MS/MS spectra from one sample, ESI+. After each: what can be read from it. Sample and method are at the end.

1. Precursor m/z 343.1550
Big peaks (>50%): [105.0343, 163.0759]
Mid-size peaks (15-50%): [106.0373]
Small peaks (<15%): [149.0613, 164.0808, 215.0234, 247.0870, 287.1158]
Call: Tentatively Di(propylene glycol) dibenzoate, CC(COCC(C)OC(=O)c1ccccc1)OC(=O)c1ccccc1 (C20H22O5, [M+H]+). It comes off at 301 s.
Candidates for C20H22O5 [M+H]+, with the chance of each: Di(propylene glycol) dibenzoate, CC(COCC(C)OC(=O)c1ccccc1)OC(=O)c1ccccc1: 0.60 | 2-(2-benzoyloxypropoxy)propyl benzoate, CC(COC(=O)c1ccccc1)OCC(C)OC(=O)c1ccccc1: 0.11 | 3-(3-benzoyloxypropoxy)propyl benzoate, O=C(OCCCOCCCOC(=O)c1ccccc1)c1ccccc1: 0.10 | 2-(1-benzoyloxypropan-2-yloxy)propyl benzoate, CC(COC(=O)c1ccccc1)OC(C)COC(=O)c1ccccc1: 0.09 | not listed: 0.10

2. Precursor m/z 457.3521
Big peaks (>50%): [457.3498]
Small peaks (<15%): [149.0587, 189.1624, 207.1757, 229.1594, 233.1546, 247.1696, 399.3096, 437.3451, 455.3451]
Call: Tentative composition C24H50NaO6+. This ion alone may not settle the call. It comes off at 456 s.

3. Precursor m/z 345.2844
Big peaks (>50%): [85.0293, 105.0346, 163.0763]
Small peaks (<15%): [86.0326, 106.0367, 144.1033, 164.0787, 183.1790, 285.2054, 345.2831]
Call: Tentative composition C19H38NO4+. The selected precursor is its M+1 isotope peak. It comes off at 343 s.

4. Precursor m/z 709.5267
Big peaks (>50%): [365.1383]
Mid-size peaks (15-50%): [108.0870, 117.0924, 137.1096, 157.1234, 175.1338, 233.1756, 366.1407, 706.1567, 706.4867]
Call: Fragments with one fitting formula: 117.0924 C6H13O2+. It comes off at 543 s.

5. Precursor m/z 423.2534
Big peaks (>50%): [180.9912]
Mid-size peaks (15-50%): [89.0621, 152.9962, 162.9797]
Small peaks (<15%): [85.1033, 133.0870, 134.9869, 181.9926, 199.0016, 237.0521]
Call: Tentatively dibutyl 2-dibutoxyphosphorylbutanedioate, CCCCOC(=O)CC(C(=O)OCCCC)P(=O)(OCCCC)OCCCC (C20H39O7P, [M+H]+). This scan alone may not settle the call. It comes off at 452 s.
Candidates for C20H39O7P [M+H]+, with the chance of each: dibutyl 2-dibutoxyphosphorylbutanedioate, CCCCOC(=O)CC(C(=O)OCCCC)P(=O)(OCCCC)OCCCC: 0.55 | not listed: 0.45

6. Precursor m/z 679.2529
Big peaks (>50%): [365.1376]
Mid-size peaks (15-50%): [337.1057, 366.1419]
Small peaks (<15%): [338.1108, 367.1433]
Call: Tentative formulas, best first: C33H44O13P+ 0.18. It comes off at 547 s.

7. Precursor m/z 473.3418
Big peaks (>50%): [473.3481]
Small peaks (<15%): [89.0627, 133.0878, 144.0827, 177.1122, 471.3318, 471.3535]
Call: Tentative composition C24H50NaO7+. This scan alone may not settle the call. It comes off at 444 s.

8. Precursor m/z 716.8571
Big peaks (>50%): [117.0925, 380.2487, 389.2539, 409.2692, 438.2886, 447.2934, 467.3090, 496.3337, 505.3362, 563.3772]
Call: Fragments with one fitting formula: 117.0925 C6H13O2+. It comes off at 559 s.

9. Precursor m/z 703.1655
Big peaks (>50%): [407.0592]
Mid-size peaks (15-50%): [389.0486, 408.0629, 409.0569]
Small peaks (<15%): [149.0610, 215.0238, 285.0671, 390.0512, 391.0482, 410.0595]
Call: Tentative formulas, best first: C28H35N2O17S+ 0.21. It comes off at 363 s.

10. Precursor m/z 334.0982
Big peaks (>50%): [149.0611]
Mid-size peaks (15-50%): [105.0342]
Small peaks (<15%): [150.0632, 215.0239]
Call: Unknown. It comes off at 311 s.

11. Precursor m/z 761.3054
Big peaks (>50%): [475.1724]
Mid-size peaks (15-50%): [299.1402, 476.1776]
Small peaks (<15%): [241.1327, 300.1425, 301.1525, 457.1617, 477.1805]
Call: [M+H]+ of C39H44N4O12; a weak lead is C=CC1=C(C)C(=Cc2[nH]c(Cc3[nH]c(C=C4NC(=O)C(C)=C4C=C)c(C)c3CCC(=O)O)c(CCC(=O)OC3C(O)OC(C(=O)O)C(O)C3O)c2C)NC1=O or something close to it. It comes off at 335 s.
Candidates for C39H44N4O12 [M+H]+, with the chance of each: Bilirubin glucuronide, C=CC1=C(C)C(=Cc2[nH]c(Cc3[nH]c(C=C4NC(=O)C(C)=C4C=C)c(C)c3CCC(=O)O)c(CCC(=O)OC3OC(C(=O)O)C(O)C(O)C3O)c2C)NC1=O: 0.22 | mono(glucosyluronic acid)bilirubin, C=CC1=C(C)C(=Cc2[nH]c(Cc3[nH]c(C=C4NC(=O)C(C)=C4C=C)c(C)c3CCC(=O)OC3OC(C(=O)O)C(O)C(O)C3O)c(CCC(=O)O)c2C)NC1=O: 0.13 | C=CC1=C(C)C(=Cc2[nH]c(Cc3[nH]c(C=C4NC(=O)C(C)=C4C=C)c(C)c3CCC(=O)O)c(CCC(=O)OC3C(O)OC(C(=O)O)C(O)C3O)c2C)NC1=O: 0.12 | C=CC1=C(C)C(=Cc2[nH]c(Cc3[nH]c(C=C4NC(=O)C(C)=C4C=C)c(C)c3CCC(=O)OC3C(O)C(O)OC(C(=O)O)C3O)c(CCC(=O)O)c2C)NC1=O: 0.04 | C=CC1=C(C)C(=Cc2[nH]c(Cc3[nH]c(C=C4NC(=O)C(C)=C4C=C)c(C)c3CCC(=O)O)c(CCC(=O)OC3C(O)C(O)OC(C(=O)O)C3O)c2C)NC1=O: 0.03 | not listed: 0.46

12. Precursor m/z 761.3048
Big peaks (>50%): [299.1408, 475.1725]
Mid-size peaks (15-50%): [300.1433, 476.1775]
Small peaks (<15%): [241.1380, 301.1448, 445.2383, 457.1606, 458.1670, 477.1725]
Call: Tentative composition C39H45N4O12+. It comes off at 329 s.
Candidates for C39H44N4O12 [M+H]+, with the chance of each: Bilirubin glucuronide, C=CC1=C(C)C(=Cc2[nH]c(Cc3[nH]c(C=C4NC(=O)C(C)=C4C=C)c(C)c3CCC(=O)O)c(CCC(=O)OC3OC(C(=O)O)C(O)C(O)C3O)c2C)NC1=O: 0.30 | mono(glucosyluronic acid)bilirubin, C=CC1=C(C)C(=Cc2[nH]c(Cc3[nH]c(C=C4NC(=O)C(C)=C4C=C)c(C)c3CCC(=O)OC3OC(C(=O)O)C(O)C(O)C3O)c(CCC(=O)O)c2C)NC1=O: 0.12 | C=CC1=C(C)C(=Cc2[nH]c(Cc3[nH]c(C=C4NC(=O)C(C)=C4C=C)c(C)c3CCC(=O)O)c(CCC(=O)OC3C(O)OC(C(=O)O)C(O)C3O)c2C)NC1=O: 0.08 | not listed: 0.50

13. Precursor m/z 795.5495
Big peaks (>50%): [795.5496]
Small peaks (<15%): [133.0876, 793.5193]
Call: Tentative composition C39H80NaO14+. This ion alone may not settle the call. It comes off at 436 s.

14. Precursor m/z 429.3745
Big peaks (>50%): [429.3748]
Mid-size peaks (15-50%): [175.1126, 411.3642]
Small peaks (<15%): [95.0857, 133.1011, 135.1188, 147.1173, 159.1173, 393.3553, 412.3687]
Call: Precursor loses H2O to 411.3642, 2 H2O to 393.3553. [M+H]+ of C29H48O2; a weak lead is CCC(CCC(C)C1CCC2C3C(=O)C=C4CC(O)CCC4(C)C3CCC12C)C(C)C or something close to it. It comes off at 566 s.
Candidates for C29H48O2 [M+H]+, with the chance of each: CCC(CCC(C)C1CCC2C3C(=O)C=C4CC(O)CCC4(C)C3CCC12C)C(C)C: 0.24 | 6alpha-hydroxystigmast-4-en-3-one, CCC(CCC(C)C1CCC2C3CC(O)C4=CC(=O)CCC4(C)C3CCC12C)C(C)C: 0.10 | CCC(CCC(C)C1CCC2C3C(C=O)=C4CC(O)CCC4(C)C3CCC12C)C(C)C: 0.05 | not listed: 0.61

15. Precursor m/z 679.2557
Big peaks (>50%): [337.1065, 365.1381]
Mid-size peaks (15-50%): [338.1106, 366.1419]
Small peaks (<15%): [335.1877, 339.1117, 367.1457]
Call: Tentative formulas, best first: C40H39O10+ 0.20. It comes off at 397 s.

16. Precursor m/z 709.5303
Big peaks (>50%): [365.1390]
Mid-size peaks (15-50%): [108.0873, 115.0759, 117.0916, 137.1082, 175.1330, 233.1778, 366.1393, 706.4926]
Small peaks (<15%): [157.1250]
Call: Fragments with one fitting formula: 137.1082 C8H13N2+. It comes off at 544 s.

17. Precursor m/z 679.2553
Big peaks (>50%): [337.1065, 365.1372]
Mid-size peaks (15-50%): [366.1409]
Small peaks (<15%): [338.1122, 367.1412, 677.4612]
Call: Tentative formulas, best first: C40H39O10+ 0.15. It comes off at 487 s.

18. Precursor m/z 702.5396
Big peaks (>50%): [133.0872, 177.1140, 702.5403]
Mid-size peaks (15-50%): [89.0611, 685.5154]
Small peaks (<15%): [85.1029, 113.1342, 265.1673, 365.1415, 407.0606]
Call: Precursor loses NH3 to 685.5154. Ion C35H76NO12+, likely [M+NH4]+ of C35H72O12; structure open. This scan alone may not settle the call. It comes off at 437 s.
Candidates for C35H72O12 [M+NH4]+, with the chance of each: CCCCCCCCCCCCCOCCOCCOCCOCCOCCOCCOCCOCCOCCOCCOCCO: 0.33 | CC(C)CCCCCCCCCCOCCOCCOCCOCCOCCOCCOCCOCCOCCOCCOCCO: 0.06 | not listed: 0.61

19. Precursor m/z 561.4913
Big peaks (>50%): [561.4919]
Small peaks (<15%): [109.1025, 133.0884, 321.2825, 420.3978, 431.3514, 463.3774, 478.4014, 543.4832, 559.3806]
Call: Precursor loses H2O to 543.4832. The ion is C36H65O4+. This scan alone may not settle the call. It comes off at 413 s.

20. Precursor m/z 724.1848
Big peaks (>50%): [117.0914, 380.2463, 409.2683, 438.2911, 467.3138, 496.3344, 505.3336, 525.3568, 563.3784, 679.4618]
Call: Unassigned. It comes off at 557 s.

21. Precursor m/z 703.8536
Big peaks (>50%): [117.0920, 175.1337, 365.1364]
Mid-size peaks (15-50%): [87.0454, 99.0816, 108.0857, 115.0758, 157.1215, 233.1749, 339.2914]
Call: Fragments with one fitting formula: 99.0816 C6H11O+, 87.0454 C4H7O2+. It comes off at 560 s.

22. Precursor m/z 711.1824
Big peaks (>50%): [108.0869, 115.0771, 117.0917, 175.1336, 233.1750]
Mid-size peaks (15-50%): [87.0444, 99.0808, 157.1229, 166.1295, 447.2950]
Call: Fragments with one fitting formula: 115.0771 C6H11O2+, 87.0444 C4H7O2+. It comes off at 564 s.

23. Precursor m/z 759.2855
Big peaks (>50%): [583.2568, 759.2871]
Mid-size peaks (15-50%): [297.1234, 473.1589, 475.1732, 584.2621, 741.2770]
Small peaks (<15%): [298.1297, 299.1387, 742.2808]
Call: Precursor loses H2O to 741.2770, C6H8O6 to 583.2568. Ion C39H43N4O12+, likely [M+H]+ of C39H42N4O12; structure open. It comes off at 288 s.

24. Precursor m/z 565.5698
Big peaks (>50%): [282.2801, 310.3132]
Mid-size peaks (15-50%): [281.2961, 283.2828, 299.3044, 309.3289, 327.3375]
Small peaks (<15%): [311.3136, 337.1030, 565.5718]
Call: Likely N-[2-(hexadecanoylamino)ethyl]octadecanamide, CCCCCCCCCCCCCCCCCC(=O)NCCNC(=O)CCCCCCCCCCCCCCC or a close isomer (C36H72N2O2, [M+H]+). It comes off at 555 s.
Candidates for C36H72N2O2 [M+H]+, with the chance of each: N-[2-(hexadecanoylamino)ethyl]octadecanamide, CCCCCCCCCCCCCCCCCC(=O)NCCNC(=O)CCCCCCCCCCCCCCC: 0.73 | not listed: 0.27

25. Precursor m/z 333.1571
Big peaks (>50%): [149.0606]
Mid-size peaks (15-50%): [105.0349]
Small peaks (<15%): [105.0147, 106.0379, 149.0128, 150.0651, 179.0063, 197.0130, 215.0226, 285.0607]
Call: Tentative composition C16H21N4O4+. This spectrum alone may not be enough to confirm it. It comes off at 355 s.
Candidates for C16H20N4O4 [M+H]+, with the chance of each: Glutaminyl-tryptophan, NC(=O)CCC(N)C(=O)NC(Cc1c[nH]c2ccccc12)C(=O)O: 0.38 | NC(=O)C(N)CCC(=O)NC(Cc1c[nH]c2ccccc12)C(=O)O: 0.03 | not listed: 0.59

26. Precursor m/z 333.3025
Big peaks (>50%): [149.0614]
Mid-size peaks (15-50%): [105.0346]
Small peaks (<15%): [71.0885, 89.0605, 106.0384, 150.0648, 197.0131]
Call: Tentative composition C19H41O4+. This scan alone may not settle the call. Much of the strong signal is not assigned to this ion. It comes off at 444 s.

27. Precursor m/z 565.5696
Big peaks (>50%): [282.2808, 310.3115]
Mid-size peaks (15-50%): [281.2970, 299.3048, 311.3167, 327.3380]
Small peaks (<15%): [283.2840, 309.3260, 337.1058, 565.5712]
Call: Likely N-[2-(hexadecanoylamino)ethyl]octadecanamide, CCCCCCCCCCCCCCCCCC(=O)NCCNC(=O)CCCCCCCCCCCCCCC or a close isomer (C36H72N2O2, [M+H]+). Likely class: Fatty Acyls. It comes off at 561 s.
Candidates for C36H72N2O2 [M+H]+, with the chance of each: N-[2-(hexadecanoylamino)ethyl]octadecanamide, CCCCCCCCCCCCCCCCCC(=O)NCCNC(=O)CCCCCCCCCCCCCCC: 0.73 | not listed: 0.27

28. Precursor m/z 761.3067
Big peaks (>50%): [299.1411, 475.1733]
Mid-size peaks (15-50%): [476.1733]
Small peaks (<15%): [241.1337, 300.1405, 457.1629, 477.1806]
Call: [M+H]+ of C39H44N4O12; a weak lead is C=CC1=C(C)C(=Cc2[nH]c(Cc3[nH]c(C=C4NC(=O)C(C)=C4C=C)c(C)c3CCC(=O)O)c(CCC(=O)OC3C(O)OC(C(=O)O)C(O)C3O)c2C)NC1=O or something close to it. It comes off at 331 s.
Candidates for C39H44N4O12 [M+H]+, with the chance of each: Bilirubin glucuronide, C=CC1=C(C)C(=Cc2[nH]c(Cc3[nH]c(C=C4NC(=O)C(C)=C4C=C)c(C)c3CCC(=O)O)c(CCC(=O)OC3OC(C(=O)O)C(O)C(O)C3O)c2C)NC1=O: 0.22 | mono(glucosyluronic acid)bilirubin, C=CC1=C(C)C(=Cc2[nH]c(Cc3[nH]c(C=C4NC(=O)C(C)=C4C=C)c(C)c3CCC(=O)OC3OC(C(=O)O)C(O)C(O)C3O)c(CCC(=O)O)c2C)NC1=O: 0.13 | C=CC1=C(C)C(=Cc2[nH]c(Cc3[nH]c(C=C4NC(=O)C(C)=C4C=C)c(C)c3CCC(=O)O)c(CCC(=O)OC3C(O)OC(C(=O)O)C(O)C3O)c2C)NC1=O: 0.12 | C=CC1=C(C)C(=Cc2[nH]c(Cc3[nH]c(C=C4NC(=O)C(C)=C4C=C)c(C)c3CCC(=O)OC3C(O)C(O)OC(C(=O)O)C3O)c(CCC(=O)O)c2C)NC1=O: 0.04 | C=CC1=C(C)C(=Cc2[nH]c(Cc3[nH]c(C=C4NC(=O)C(C)=C4C=C)c(C)c3CCC(=O)O)c(CCC(=O)OC3C(O)C(O)OC(C(=O)O)C3O)c2C)NC1=O: 0.03 | not listed: 0.46

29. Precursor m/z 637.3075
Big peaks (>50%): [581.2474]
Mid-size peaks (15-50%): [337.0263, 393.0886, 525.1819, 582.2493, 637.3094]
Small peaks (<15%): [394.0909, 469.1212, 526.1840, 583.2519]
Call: Precursor loses C4H8 to 581.2474. Tentative composition C33H51O8P2+. It comes off at 498 s.
Candidates for C33H50O8P2 [M+H]+, with the chance of each: CC(C)(C)c1ccc(OP2(=O)OCC3(CO2)COP(=O)(Oc2ccc(C(C)(C)C)cc2C(C)(C)C)OC3)c(C(C)(C)C)c1: 0.47 | not listed: 0.53

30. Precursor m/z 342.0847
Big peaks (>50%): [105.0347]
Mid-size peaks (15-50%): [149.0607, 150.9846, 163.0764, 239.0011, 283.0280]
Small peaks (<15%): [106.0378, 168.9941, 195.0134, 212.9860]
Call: Tentative formulas, best first: C8H22N3NaO6PS+ 0.08. It comes off at 363 s.

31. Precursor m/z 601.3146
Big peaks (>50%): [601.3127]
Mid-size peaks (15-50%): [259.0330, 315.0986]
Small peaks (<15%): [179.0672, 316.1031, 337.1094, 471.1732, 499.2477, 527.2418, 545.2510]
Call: Precursor loses C4H8 to 545.2510. Ion C28H51NaO10P+, likely [M+Na]+ of C28H51O10P; structure open. It comes off at 495 s.

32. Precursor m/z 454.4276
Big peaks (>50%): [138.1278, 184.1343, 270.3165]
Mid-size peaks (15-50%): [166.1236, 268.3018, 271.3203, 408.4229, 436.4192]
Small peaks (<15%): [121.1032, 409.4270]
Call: Precursor loses H2O to 436.4192, CH2O2 to 408.4229. [M+H]+ of C28H55NO3; a weak lead is 10-(octadecylamino)-10-oxodecanoic acid, CCCCCCCCCCCCCCCCCCNC(=O)CCCCCCCCC(=O)O or something close to it. It comes off at 553 s.
Candidates for C28H55NO3 [M+H]+, with the chance of each: 10-(octadecylamino)-10-oxodecanoic acid, CCCCCCCCCCCCCCCCCCNC(=O)CCCCCCCCC(=O)O: 0.68 | not listed: 0.32

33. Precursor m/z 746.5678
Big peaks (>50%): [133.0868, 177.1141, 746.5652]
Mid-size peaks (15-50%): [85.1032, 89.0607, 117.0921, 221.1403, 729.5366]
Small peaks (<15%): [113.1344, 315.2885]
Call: Ion C37H80NO13+, likely [M+NH4]+ of C37H76O13; structure open. This scan alone may not settle the call. It comes off at 438 s.
Candidates for C37H76O13 [M+NH4]+, with the chance of each: CCCCCCCCCCCCCOCCOCCOCCOCCOCCOCCOCCOCCOCCOCCOCCOCCO: 0.32 | not listed: 0.68

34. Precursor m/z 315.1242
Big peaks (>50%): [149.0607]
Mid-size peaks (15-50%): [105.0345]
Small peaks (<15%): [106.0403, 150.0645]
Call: Likely Diethylene glycol dibenzoate, O=C(OCCOCCOC(=O)c1ccccc1)c1ccccc1 or a close isomer (C18H18O5, [M+H]+). It comes off at 432 s.
Candidates for C18H18O5 [M+H]+, with the chance of each: Diethylene glycol dibenzoate, O=C(OCCOCCOC(=O)c1ccccc1)c1ccccc1: 0.42 | not listed: 0.58

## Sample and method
Source: Homo sapiens
Instrument: maXis
Preparation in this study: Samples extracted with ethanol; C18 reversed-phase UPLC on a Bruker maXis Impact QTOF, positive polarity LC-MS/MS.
Material: feces
Method: C18 RP-UPLC maXis Impact positive mode
Clinical group: healthy late preterm infant
Tags: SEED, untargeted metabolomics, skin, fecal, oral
